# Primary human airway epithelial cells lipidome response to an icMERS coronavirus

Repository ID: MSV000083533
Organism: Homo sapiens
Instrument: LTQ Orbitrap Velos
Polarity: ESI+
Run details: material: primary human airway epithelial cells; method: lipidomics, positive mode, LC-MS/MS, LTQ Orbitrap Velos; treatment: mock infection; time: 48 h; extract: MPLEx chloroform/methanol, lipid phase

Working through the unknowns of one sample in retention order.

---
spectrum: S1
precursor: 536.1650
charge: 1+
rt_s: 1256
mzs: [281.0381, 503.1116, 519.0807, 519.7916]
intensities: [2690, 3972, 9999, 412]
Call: Likely siloxane background ion. This scan alone may not settle the call.

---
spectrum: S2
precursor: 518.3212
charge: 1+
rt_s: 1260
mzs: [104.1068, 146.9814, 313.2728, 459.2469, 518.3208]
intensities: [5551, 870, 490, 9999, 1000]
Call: Probably LPC 16:0, C24H50NO7P, as [M+Na]+.

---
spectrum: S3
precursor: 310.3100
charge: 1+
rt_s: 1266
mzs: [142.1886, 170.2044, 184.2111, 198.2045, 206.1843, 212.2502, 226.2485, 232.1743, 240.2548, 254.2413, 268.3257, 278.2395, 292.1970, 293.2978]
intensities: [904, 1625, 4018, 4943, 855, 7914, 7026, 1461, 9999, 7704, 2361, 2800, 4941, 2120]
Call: Best ion formula, uncertain: C20H40NO+. Some main peaks are unassigned, so the spectrum may be mixed.

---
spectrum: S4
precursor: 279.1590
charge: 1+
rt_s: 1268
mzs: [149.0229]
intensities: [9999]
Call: C16H23O4+; most likely C16H22O4 as [M+H]+. No structure assigned.
Ranked candidates for C16H22O4 [M+H]+: Dibutyl phthalate, CCCCOC(=O)c1ccccc1C(=O)OCCCC (0.30); Diisobutyl phthalate, CC(C)COC(=O)c1ccccc1C(=O)OCC(C)C (0.07); MEHP, CCCCC(CC)COC(=O)c1ccccc1C(=O)O (0.05); something else (0.58)

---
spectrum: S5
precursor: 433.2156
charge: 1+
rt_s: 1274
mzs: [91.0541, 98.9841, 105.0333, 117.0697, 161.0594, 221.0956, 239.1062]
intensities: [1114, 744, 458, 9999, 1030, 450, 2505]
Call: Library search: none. No confident formula. Fragments with one fitting formula: 117.0697 C9H9+, 91.0541 C7H7+.

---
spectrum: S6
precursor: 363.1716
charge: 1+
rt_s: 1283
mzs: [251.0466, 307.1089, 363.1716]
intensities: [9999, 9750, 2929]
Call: C20H28O4P+; most likely C20H27O4P as [M+H]+. No structure assigned.
Ranked candidates for C20H27O4P [M+H]+: bis(4-tert-butylphenyl) hydrogen phosphate, CC(C)(C)c1ccc(OP(=O)(O)Oc2ccc(C(C)(C)C)cc2)cc1 (0.28); bis(2-tert-butylphenyl) hydrogen phosphate, CC(C)(C)c1ccccc1OP(=O)(O)Oc1ccccc1C(C)(C)C (0.08); something else (0.64)

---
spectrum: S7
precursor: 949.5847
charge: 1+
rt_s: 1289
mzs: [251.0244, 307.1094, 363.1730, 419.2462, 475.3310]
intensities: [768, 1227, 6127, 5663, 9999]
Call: Best ion formula, uncertain: C56H87O8P2+. This scan alone may not settle the call.
Ranked candidates for C28H43O4P [2M+H]+: bis(2,4-ditert-butylphenyl) hydrogen phosphate, CC(C)(C)c1ccc(OP(=O)(O)Oc2ccc(C(C)(C)C)cc2C(C)(C)C)c(C(C)(C)C)c1 (0.29); bis(2,6-ditert-butylphenyl) hydrogen phosphate, CC(C)(C)c1cccc(C(C)(C)C)c1OP(=O)(O)Oc1c(C(C)(C)C)cccc1C(C)(C)C (0.03); something else (0.68)

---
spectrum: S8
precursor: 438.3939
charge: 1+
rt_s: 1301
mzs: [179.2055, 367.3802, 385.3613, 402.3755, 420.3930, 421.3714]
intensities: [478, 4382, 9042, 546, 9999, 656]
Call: Composition C27H52NO3+; not identified further. This scan alone may not settle the call. Some main peaks are unassigned, so the spectrum may be mixed.

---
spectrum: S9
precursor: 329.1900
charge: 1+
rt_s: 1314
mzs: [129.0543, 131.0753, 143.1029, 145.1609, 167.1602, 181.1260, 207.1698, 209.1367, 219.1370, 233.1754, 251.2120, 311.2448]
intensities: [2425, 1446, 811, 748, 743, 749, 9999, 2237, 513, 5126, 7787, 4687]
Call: Composition C24H25O+; not identified further. This scan alone may not settle the call. Some main peaks are unassigned, so the spectrum may be mixed.

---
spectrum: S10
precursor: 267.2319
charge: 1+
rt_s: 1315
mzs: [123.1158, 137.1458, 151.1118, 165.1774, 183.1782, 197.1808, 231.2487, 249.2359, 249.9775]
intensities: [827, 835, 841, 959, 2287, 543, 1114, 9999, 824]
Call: Composition C17H31O2+; not identified further. This scan alone may not settle the call. Some main peaks are unassigned, so the spectrum may be mixed.

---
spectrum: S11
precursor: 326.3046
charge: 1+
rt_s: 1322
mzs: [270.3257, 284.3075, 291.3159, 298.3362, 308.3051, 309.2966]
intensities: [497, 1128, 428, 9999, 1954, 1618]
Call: Best ion formula, uncertain: C20H40NO2+. Some main peaks are unassigned, so the spectrum may be mixed.

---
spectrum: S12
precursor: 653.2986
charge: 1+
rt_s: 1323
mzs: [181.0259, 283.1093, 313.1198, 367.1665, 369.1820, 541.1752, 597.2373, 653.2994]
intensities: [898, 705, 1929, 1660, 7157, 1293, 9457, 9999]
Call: Best ion formula, uncertain: C33H51O9P2+.

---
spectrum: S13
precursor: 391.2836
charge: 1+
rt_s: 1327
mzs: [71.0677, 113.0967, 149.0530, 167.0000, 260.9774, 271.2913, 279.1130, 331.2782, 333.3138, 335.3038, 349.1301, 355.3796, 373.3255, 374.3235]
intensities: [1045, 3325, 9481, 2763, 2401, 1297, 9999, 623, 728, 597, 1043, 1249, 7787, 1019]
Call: Best ion formula, uncertain: C24H39O4+. Some main peaks are unassigned, so the spectrum may be mixed.

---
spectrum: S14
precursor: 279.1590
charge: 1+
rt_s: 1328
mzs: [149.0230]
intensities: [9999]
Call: C16H23O4+; most likely C16H22O4 as [M+H]+. No structure assigned. Class: Benzene and substituted derivatives.
Ranked candidates for C16H22O4 [M+H]+: Dibutyl phthalate, CCCCOC(=O)c1ccccc1C(=O)OCCCC (0.30); Octyl hydrogen phthalate, CCCCCCCCOC(=O)c1ccccc1C(=O)O (0.05); Diisobutyl phthalate, CC(C)COC(=O)c1ccccc1C(=O)OCC(C)C (0.05); something else (0.60)

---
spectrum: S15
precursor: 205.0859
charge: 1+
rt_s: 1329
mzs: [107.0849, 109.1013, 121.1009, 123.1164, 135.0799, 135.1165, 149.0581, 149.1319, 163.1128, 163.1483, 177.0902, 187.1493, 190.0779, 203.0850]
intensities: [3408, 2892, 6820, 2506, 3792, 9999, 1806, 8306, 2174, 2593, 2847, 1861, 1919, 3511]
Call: Best ion formula, uncertain: C12H13O3+.

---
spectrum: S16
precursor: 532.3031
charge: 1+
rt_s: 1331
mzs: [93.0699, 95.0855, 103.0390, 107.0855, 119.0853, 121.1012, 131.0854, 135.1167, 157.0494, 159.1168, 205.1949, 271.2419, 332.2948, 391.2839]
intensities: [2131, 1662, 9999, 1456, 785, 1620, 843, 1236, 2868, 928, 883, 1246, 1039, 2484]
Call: C26H47NO8P+; most likely C26H46NO8P as [M+H]+. No structure assigned. Class: Glycerophospholipids.

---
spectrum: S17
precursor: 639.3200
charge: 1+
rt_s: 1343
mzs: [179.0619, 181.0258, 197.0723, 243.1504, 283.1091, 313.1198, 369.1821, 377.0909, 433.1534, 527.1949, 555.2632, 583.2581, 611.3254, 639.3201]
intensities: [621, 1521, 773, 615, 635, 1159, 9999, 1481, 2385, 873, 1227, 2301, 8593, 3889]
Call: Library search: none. Ranked ion formulas (unconfirmed): C33H53O8P2+ (100% of fragment height). If right, neutral C33H52O8P2, [M+H]+. Mass differences fit CO to 611.3254, C4H8 to 583.2581.

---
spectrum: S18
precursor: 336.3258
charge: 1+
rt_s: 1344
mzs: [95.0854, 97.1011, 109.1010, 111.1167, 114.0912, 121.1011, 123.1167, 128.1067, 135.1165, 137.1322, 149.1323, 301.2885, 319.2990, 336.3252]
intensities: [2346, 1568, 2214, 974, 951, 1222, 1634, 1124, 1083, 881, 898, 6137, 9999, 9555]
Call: Composition C22H42NO+; not identified further.

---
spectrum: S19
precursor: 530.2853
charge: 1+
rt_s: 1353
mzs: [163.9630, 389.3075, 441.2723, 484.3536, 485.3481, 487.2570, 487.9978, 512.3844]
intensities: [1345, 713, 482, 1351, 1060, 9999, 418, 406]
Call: Composition C24H46NNaO8P+; not identified further. This scan alone may not settle the call. Some main peaks are unassigned, so the spectrum may be mixed.

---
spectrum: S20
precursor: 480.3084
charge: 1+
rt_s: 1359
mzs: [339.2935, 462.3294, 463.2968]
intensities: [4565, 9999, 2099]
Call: Best ion formula, uncertain: C23H47NO7P+. Some main peaks are unassigned, so the spectrum may be mixed.

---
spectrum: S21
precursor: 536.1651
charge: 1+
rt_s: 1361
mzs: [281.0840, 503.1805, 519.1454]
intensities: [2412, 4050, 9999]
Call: Likely siloxane background ion. This scan alone may not settle the call.

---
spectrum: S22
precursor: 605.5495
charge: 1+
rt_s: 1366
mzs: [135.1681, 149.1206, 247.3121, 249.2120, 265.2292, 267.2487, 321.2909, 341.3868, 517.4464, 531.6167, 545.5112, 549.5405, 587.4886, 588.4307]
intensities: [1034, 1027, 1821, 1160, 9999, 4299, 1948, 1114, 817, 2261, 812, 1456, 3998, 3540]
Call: Composition C39H73O4+; not identified further. This scan alone may not settle the call. Some main peaks are unassigned, so the spectrum may be mixed.

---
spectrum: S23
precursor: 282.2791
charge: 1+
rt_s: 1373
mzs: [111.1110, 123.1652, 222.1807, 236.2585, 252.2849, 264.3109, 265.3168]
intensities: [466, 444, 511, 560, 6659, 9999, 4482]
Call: Best ion formula, uncertain: C18H36NO+. Some main peaks are unassigned, so the spectrum may be mixed.

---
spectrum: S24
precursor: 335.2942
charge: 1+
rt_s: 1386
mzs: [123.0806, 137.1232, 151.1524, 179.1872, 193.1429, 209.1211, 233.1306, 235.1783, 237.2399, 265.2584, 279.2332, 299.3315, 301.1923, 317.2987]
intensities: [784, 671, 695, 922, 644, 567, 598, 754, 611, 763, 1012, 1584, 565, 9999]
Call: Composition C22H39O2+; not identified further. This scan alone may not settle the call. Some main peaks are unassigned, so the spectrum may be mixed.

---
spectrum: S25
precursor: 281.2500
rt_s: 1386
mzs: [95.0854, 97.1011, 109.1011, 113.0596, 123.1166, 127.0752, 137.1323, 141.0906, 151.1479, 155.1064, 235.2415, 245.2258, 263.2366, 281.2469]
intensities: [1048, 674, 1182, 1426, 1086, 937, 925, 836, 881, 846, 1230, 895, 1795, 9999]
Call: Best ion formula, uncertain: C18H33O2+.

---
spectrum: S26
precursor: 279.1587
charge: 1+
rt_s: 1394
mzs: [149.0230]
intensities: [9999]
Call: C16H23O4+; most likely C16H22O4 as [M+H]+. No structure assigned. Class: Benzene and substituted derivatives.
Ranked candidates for C16H22O4 [M+H]+: Dibutyl phthalate, CCCCOC(=O)c1ccccc1C(=O)OCCCC (0.30); Diisobutyl phthalate, CC(C)COC(=O)c1ccccc1C(=O)OCC(C)C (0.07); MEHP, CCCCC(CC)COC(=O)c1ccccc1C(=O)O (0.05); something else (0.58)

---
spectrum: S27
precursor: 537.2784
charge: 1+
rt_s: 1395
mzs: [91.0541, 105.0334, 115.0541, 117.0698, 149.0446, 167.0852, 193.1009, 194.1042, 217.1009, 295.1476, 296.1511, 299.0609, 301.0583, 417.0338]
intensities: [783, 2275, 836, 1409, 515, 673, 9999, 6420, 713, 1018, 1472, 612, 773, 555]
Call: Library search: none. Ranked ion formulas (unconfirmed): C27H41N2O9+ (89% of fragment height). Fragments with one fitting formula: 117.0698 C9H9+, 115.0541 C9H7+, 91.0541 C7H7+.

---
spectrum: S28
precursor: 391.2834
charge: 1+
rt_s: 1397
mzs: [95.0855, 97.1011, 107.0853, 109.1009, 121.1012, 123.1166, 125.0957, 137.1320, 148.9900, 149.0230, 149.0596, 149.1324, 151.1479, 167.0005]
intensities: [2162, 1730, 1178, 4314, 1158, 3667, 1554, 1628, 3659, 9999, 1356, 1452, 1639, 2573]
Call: Best ion formula, uncertain: C24H39O4+.

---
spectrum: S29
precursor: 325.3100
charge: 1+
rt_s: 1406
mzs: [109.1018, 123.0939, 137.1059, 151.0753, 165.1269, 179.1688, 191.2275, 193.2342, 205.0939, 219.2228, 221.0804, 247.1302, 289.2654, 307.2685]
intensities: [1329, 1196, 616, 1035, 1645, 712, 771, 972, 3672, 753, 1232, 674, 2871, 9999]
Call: Composition C21H41O2+; not identified further. This scan alone may not settle the call. Some main peaks are unassigned, so the spectrum may be mixed.
